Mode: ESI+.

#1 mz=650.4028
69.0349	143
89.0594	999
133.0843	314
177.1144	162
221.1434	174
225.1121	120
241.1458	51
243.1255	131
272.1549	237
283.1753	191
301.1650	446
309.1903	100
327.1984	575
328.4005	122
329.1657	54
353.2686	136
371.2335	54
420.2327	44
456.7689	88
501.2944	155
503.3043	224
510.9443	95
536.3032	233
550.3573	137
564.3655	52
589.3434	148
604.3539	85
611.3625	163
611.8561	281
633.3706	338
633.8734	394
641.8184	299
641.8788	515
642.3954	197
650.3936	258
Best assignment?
Mass differences fit NH3 to 633.3706. The ion is C28H60NO15+. This scan alone may not settle the call. Confidence 0.92. RT = 0.7 min

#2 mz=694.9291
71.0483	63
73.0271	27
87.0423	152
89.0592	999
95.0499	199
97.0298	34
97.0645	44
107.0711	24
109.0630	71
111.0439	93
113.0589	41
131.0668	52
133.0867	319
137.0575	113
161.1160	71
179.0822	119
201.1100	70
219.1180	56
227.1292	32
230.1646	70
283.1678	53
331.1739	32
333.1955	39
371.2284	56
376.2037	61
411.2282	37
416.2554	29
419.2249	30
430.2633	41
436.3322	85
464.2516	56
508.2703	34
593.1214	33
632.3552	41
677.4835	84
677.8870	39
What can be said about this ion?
Small ions: 133.0867 C6H13O3+, 95.0499 C6H7O+, 89.0592 C4H9O2+. Possible markers: 133.0867 (polyethylene glycol unit), 89.0592 (polyethylene glycol unit). No confident formula. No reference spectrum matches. RT = 0.8 min

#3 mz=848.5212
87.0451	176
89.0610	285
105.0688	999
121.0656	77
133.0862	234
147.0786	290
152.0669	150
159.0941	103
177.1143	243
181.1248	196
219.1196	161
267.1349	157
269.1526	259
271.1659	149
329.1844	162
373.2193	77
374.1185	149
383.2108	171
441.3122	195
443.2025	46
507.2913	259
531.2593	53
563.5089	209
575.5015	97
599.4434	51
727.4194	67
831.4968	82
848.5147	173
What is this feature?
Small ions: 133.0862 C6H13O3+, 121.0656 C8H9O+, 87.0451 C4H7O2+. Possible markers: 133.0862 (polyethylene glycol unit). No confident formula. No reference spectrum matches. RT = 3.1 min

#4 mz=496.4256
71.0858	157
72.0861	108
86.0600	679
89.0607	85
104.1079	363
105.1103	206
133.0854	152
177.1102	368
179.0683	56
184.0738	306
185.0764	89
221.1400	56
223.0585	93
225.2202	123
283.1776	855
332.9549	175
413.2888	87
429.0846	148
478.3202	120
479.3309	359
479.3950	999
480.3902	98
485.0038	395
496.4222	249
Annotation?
Mass differences fit NH3 to 479.3950. Small ions: 104.1079 C5H14NO+, 86.0600 C4H8NO+, 71.0858 C5H11+. Possible markers: 104.1079 (choline). No confident formula. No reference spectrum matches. RT = 3.4 min

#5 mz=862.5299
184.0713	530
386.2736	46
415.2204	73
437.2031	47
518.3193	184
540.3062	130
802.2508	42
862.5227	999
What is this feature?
Best ion formula, uncertain: C47H77NO11P+. This scan alone may not settle the call. RT = 3.6 min

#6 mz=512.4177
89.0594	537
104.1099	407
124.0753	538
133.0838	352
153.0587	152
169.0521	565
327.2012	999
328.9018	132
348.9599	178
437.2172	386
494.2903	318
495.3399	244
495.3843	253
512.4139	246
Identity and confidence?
Mass differences fit NH3 to 495.3843. Small ions: 89.0594 C4H9O2+. Possible markers: 89.0594 (polyethylene glycol unit). No confident formula. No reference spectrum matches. RT = 4.6 min

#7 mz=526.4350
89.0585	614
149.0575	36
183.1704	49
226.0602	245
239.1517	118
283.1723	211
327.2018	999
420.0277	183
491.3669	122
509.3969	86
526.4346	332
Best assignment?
Best ion formula, uncertain: C27H60NO8+. The call may need more than this one scan. Confidence 0.77. RT = 5.0 min

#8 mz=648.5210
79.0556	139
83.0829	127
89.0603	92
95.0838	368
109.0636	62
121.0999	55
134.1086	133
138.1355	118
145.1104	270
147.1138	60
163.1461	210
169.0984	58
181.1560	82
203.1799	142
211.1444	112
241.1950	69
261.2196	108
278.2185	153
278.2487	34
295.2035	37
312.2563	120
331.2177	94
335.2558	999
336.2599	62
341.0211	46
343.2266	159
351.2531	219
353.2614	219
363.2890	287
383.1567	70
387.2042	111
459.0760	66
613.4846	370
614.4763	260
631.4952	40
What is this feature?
Best ion formula, uncertain: C39H70NO6+. This scan alone may not settle the call. Confidence 0.79. RT = 5.5 min

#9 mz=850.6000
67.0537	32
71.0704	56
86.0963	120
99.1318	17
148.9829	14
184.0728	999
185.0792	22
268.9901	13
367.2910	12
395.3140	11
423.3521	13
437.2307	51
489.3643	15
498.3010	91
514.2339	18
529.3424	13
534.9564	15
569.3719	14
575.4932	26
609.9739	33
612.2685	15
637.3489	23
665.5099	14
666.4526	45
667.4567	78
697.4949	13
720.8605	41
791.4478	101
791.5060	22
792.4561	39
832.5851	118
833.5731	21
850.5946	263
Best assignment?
Mass differences fit H2O to 832.5851. Main product ions: 832.5851 C48H83NO8P+, 184.0728 C5H15NO4P+, 86.0963 C5H12N+. A weak lead: PC 40:6;O, C48H84NO9P, [M+H]+. Confidence 0.65. RT = 5.6 min

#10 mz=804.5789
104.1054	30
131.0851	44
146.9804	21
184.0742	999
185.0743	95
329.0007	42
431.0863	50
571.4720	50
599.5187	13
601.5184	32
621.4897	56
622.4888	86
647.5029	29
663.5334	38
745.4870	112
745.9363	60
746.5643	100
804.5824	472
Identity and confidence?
A weak lead: PS 37:1, C43H82NO10P, [M+H]+. This scan alone may not settle the call. Confidence 0.64. RT = 6.3 min

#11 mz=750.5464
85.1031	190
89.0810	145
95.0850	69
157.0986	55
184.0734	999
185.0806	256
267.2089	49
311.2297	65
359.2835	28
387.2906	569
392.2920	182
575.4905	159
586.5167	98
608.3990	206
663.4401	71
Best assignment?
Peaks explained: 586.5167 C38H68NO3+, 387.2906 C25H39O3+, 185.0806 C9H13O4+, 184.0734 C5H15NO4P+. Best ion formula, uncertain: C43H77NO7P+. Confidence 0.74. RT = 6.6 min

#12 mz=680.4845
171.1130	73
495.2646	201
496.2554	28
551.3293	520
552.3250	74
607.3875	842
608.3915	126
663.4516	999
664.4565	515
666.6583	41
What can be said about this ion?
Mass differences fit NH3 to 663.4516. Likely Tris(2,4-di-tert-butylphenyl)phosphate, CC(C)(C)c1ccc(OP(=O)(Oc2ccc(C(C)(C)C)cc2C(C)(C)C)Oc2ccc(C(C)(C)C)cc2C(C)(C)C)c(C(C)(C)C)c1 (C42H63O4P, [M+NH4]+). Class: Organic phosphoric acids and derivatives. This scan alone may not settle the call. Confidence 0.73. RT = 6.6 min.
Structure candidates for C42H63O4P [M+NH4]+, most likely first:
0.73 Tris(2,4-di-tert-butylphenyl)phosphate, CC(C)(C)c1ccc(OP(=O)(Oc2ccc(C(C)(C)C)cc2C(C)(C)C)Oc2ccc(C(C)(C)C)cc2C(C)(C)C)c(C(C)(C)C)c1
0.27 none of these

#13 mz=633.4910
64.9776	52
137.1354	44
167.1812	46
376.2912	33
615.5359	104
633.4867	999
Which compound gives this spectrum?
Best ion formula, uncertain: C37H70KO5+. This ion alone may not settle the call. RT = 7.0 min

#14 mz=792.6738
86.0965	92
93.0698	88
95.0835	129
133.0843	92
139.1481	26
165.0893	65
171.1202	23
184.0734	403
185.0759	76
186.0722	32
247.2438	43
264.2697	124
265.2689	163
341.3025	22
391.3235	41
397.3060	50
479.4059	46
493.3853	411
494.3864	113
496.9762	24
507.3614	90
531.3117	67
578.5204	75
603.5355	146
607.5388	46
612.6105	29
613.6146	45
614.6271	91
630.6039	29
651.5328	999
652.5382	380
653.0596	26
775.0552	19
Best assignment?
Small ions: 93.0698 C7H9+, 86.0965 C5H12N+. No confident formula. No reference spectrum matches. RT = 7.1 min

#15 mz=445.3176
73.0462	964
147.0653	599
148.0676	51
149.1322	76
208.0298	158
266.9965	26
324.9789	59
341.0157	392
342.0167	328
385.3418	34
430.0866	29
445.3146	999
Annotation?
Reads as siloxane background ion. Confidence 0.95. RT = 7.3 min

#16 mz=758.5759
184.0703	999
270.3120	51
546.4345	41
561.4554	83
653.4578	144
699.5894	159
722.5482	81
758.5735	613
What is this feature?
The ion is C42H81NO8P+. This scan alone may not settle the call. RT = 9.1 min

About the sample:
MS platform: 6560 Q-TOF LC/MS
Study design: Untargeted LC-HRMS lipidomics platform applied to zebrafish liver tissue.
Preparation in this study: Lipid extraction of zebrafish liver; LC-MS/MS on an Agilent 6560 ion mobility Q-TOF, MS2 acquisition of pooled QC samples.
This injection: run type: pooled QC
Project: Lipidomics of zebrafish liver tissues
Repository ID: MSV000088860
